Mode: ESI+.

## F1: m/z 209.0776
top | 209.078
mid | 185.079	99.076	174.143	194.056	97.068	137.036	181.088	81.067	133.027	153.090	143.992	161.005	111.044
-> Tentative composition C9H14NaO4+. This scan alone may not settle the call. tR 1.9 min.

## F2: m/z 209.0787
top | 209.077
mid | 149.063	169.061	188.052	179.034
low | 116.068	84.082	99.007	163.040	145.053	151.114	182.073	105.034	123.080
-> Fragments with one fitting formula: 123.080 C8H11O+, 99.007 C4H3O3+. Formula: undetermined. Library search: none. tR 1.9 min.

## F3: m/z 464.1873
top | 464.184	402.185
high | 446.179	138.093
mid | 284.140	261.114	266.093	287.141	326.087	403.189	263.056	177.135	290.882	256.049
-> Formula: undetermined. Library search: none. tR 1.6 min.

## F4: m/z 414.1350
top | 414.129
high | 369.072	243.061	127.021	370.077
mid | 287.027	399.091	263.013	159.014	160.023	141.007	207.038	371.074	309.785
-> Formula: undetermined. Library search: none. tR 1.8 min.

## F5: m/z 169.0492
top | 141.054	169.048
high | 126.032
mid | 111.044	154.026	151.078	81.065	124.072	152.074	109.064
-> [M+H]+ of C8H8O4, probably 2,6-Dimethoxyquinone, COC1=CC(=O)C=C(OC)C1=O. Likely class: Organooxygen compounds. tR 1.6 min.
Annotated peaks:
169.048 precursor
154.026 C7H6O4+•
141.054 C7H9O3+ loss of CO
111.044 C6H7O2+ loss of C2H2O2
Candidates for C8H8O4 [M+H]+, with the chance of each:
0.70 2,6-Dimethoxyquinone, COC1=CC(=O)C=C(OC)C1=O
0.08 2,5-Dimethoxy-1,4-benzoquinone, COC1=CC(=O)C(OC)=CC1=O
0.03 3,5-dimethoxycyclohexa-3,5-diene-1,2-dione, COC1=CC(=O)C(=O)C(OC)=C1
0.03 4,5-dimethoxycyclohexa-3,5-diene-1,2-dione, COC1=CC(=O)C(=O)C=C1OC
0.16 none of these

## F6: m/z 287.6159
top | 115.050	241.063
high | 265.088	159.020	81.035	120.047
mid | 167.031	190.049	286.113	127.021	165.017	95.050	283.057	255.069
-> Formula: undetermined. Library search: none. tR 1.0 min.

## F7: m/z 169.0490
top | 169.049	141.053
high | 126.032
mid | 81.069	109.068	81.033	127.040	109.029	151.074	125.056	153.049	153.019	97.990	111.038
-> Ion C8H9O4+, likely [M+H]+ of C8H8O4; structure open. tR 1.6 min.

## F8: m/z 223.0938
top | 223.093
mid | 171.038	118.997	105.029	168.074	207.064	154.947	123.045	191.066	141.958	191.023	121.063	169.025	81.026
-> Tentative composition C10H16NaO4+. This scan alone may not settle the call. tR 1.4 min.

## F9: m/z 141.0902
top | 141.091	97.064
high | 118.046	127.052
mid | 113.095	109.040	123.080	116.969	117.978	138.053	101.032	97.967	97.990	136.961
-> Composition C8H13O2+; not identified further. This scan alone may not settle the call. tR 1.1 min.
Annotated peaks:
141.091 precursor
123.080 C8H11O+ loss of H2O
113.095 C7H13O+ loss of CO
97.064 C6H9O+ loss of C2H4O

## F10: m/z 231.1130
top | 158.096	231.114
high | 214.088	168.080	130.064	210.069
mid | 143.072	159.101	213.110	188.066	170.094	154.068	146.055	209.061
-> Fragments with one fitting formula: 158.096 C11H12N+, 130.064 C9H8N+. Often a marker: 130.064 (indole methylene); isomers are possible. Formula: undetermined. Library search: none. tR 1.8 min.

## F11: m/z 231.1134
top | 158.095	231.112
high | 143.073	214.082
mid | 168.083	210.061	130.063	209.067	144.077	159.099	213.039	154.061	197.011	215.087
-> Composition C13H15N2O2+; not identified further. This scan alone may not settle the call. Some main peaks are unassigned, so the spectrum may be mixed. tR 1.8 min.

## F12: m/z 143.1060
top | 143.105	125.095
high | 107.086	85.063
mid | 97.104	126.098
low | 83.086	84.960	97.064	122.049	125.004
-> Ion C8H15O2+, likely [M+H]+ of C8H14O2; structure open. This scan alone may not settle the call. tR 0.9 min.
Annotated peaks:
143.105 precursor
125.095 C8H13O+ loss of H2O
107.086 C8H11+ loss of 2 H2O
97.064 C6H9O+ loss of C2H6O
85.063 C5H9O+ loss of C3H6O

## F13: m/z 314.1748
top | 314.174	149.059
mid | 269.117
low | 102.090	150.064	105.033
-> Tentative composition C19H24NO3+. This spectrum alone may not be enough to confirm it. tR 2.0 min.
Annotated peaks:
314.174 precursor
269.117 C17H17O3+ loss of C2H7N
149.059 C9H9O2+
105.033 C7H5O+
102.090 C5H12NO+

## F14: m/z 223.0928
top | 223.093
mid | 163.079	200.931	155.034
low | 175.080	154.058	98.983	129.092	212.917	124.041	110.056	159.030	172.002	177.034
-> Tentative composition C10H16NaO4+. This scan alone may not settle the call. tR 1.4 min.

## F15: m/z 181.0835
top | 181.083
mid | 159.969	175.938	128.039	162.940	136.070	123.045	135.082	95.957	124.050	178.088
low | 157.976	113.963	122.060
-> Reads as inorganic or metal-containing ion. This scan alone may not settle the call. tR 1.1 min.

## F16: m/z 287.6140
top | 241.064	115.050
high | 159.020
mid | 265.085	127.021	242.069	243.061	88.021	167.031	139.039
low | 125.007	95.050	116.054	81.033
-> Formula: undetermined. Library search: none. tR 0.9 min.

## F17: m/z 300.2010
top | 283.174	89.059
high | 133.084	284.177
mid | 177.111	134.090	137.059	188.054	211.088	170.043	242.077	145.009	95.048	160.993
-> Tentatively Hexaethylene glycol, OCCOCCOCCOCCOCCOCCO (C12H26O7, [M+NH4]+). This scan alone may not settle the call. tR 1.8 min.
Annotated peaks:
283.174 C12H27O7+ loss of NH3
137.059 C8H9O2+
95.048 C6H7O+
89.059 C4H9O2+
Candidates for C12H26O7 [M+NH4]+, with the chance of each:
0.54 Hexaethylene glycol, OCCOCCOCCOCCOCCOCCO
0.46 none of these

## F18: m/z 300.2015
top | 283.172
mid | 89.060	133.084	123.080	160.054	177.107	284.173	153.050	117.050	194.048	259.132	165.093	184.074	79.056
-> Tentative composition C12H30NO7+. This scan alone may not settle the call. tR 1.8 min.

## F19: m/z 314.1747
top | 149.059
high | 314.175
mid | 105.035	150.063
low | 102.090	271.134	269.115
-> Ranked ion formulas (unconfirmed): C19H24NO3+ 0.93. Under C19H24NO3+: assigned ions: 269.115 C17H17O3+, 149.059 C9H9O2+, 102.090 C5H12NO+. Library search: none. tR 1.9 min.

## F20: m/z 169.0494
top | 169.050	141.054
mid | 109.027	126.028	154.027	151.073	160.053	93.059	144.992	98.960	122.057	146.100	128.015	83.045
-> Ion C8H9O4+, likely [M+H]+ of C8H8O4; structure open. tR 1.7 min.
Annotated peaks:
169.050 precursor
141.054 C7H9O3+ loss of CO
109.027 C6H5O2+ loss of C2H4O2
Candidates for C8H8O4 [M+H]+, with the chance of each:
0.29 2,6-Dimethoxyquinone, COC1=CC(=O)C=C(OC)C1=O
0.11 3-methoxy-6-methylcyclohex-5-ene-1,2,4-trione, COC1C(=O)C=C(C)C(=O)C1=O
0.08 3-methoxy-5-methylcyclohex-5-ene-1,2,4-trione, COC1C(=O)C(=O)C=C(C)C1=O
0.52 none of these

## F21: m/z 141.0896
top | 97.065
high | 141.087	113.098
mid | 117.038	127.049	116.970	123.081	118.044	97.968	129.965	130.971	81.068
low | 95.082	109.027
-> Fragments with one fitting formula: 97.065 C6H9O+. Formula: undetermined. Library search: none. tR 1.1 min.

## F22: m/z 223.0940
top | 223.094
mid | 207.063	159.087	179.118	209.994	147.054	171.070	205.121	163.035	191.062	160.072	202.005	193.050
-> Tentative composition C10H16NaO4+. This scan alone may not settle the call. tR 1.3 min.

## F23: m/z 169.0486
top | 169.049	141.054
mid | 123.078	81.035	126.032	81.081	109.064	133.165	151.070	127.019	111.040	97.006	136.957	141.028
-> Ion C8H9O4+, likely [M+H]+ of C8H8O4; structure open. This scan alone may not settle the call. tR 1.7 min.
Annotated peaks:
169.049 precursor
141.054 C7H9O3+ loss of CO
Candidates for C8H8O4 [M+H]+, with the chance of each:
0.04 2-hydroxy-5-methoxy-3-methylcyclohexa-2,5-diene-1,4-dione, COC1=CC(=O)C(O)=C(C)C1=O
0.04 3-methoxy-5-methylcyclohex-5-ene-1,2,4-trione, COC1C(=O)C(=O)C=C(C)C1=O
0.03 (2-hydroxy-4-methoxyphenyl) formate, COc1ccc(OC=O)c(O)c1
0.89 none of these

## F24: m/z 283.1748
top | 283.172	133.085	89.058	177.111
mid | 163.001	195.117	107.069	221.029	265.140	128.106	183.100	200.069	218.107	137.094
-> Fragments with one fitting formula: 107.069 C4H11O3+. Formula: undetermined. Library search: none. tR 1.8 min.

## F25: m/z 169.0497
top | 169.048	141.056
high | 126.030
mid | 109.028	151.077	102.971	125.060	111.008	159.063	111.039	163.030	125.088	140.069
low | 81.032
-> Composition C8H9O4+; not identified further. This scan alone may not settle the call. tR 1.8 min.

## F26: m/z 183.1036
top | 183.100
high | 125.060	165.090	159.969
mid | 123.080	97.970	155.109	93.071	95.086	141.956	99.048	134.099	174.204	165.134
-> Neutral losses: CO to 155.109. Fragments with one fitting formula: 95.086 C7H11+. Formula: undetermined. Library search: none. tR 1.5 min.

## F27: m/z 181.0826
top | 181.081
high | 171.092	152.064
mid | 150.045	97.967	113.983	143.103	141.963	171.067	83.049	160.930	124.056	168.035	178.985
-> Reads as inorganic or metal-containing ion. This scan alone may not settle the call. tR 1.0 min.

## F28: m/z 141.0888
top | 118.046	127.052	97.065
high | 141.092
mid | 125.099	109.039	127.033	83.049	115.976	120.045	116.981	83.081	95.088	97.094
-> Fragments with one fitting formula: 97.065 C6H9O+, 83.049 C5H7O+. Formula: undetermined. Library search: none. tR 1.0 min.

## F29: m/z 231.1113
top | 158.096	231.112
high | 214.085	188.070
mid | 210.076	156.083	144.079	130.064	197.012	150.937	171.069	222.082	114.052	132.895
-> Ion C13H15N2O2+, likely [M+H]+ of C13H14N2O2; structure open. This scan alone may not settle the call. tR 1.7 min.
Annotated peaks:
231.112 precursor
214.085 C13H12NO2+ loss of NH3
188.070 C11H10NO2+ loss of C2H5N
158.096 C11H12N+ loss of C2H3NO2
130.064 C9H8N+
Candidates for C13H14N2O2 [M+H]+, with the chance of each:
0.29 Tetrahydroharman-3-carboxylic acid, CC1NC(C(=O)O)Cc2c1[nH]c1ccccc21
0.71 none of these

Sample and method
Sample origin: Homo sapiens
Instrument: maXis
Preparation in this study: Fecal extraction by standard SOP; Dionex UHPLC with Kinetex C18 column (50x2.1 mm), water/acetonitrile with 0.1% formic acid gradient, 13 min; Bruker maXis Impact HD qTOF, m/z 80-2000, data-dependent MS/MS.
Material: feces
Dataset: Danone fermentation study
MassIVE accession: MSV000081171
